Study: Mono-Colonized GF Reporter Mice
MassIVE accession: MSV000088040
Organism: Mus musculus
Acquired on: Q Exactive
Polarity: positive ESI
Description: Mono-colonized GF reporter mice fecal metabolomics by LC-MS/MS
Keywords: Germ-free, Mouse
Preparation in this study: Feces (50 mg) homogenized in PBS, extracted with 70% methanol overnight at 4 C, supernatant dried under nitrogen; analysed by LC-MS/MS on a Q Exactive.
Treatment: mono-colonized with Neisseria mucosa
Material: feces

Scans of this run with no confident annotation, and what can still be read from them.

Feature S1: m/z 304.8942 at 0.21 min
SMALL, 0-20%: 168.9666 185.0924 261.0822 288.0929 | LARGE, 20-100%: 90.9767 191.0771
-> Reads as inorganic or metal-containing ion. A better scan would help confirm this.

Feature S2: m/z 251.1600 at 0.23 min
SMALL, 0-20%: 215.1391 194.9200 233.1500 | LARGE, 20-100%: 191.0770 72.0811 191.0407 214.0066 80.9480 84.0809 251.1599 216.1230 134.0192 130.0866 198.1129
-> Ion C10H23N2O5+, likely [M+H]+ of C10H22N2O5; structure open.

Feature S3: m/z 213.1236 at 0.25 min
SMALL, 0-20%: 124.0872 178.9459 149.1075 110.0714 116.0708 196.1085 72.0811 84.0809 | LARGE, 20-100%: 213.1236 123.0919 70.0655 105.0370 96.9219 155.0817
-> Ion C10H17N2O3+, likely [M+H]+ of C10H16N2O3; structure open. Class: Carboxylic acids and derivatives. A better scan would help confirm this.
Ranked candidates for C10H16N2O3 [M+H]+: Pro-Pro, O=C(O)C1CCCN1C(=O)C1CCCN1, p=22%; something else, p=78%
Peaks: m/z 70.0655 C4H8N+; m/z 72.0811 C4H10N+; m/z 84.0809 C5H10N+; m/z 116.0708 C5H10NO2+ loss of C5H7NO; m/z 123.0919 C7H11N2+ loss of C3H6O3; m/z 149.1075 C9H13N2+ loss of CH2O2 + H2O; m/z 155.0817 C7H11N2O2+ loss of C3H6O; m/z 213.1236 C10H17N2O3+ precursor
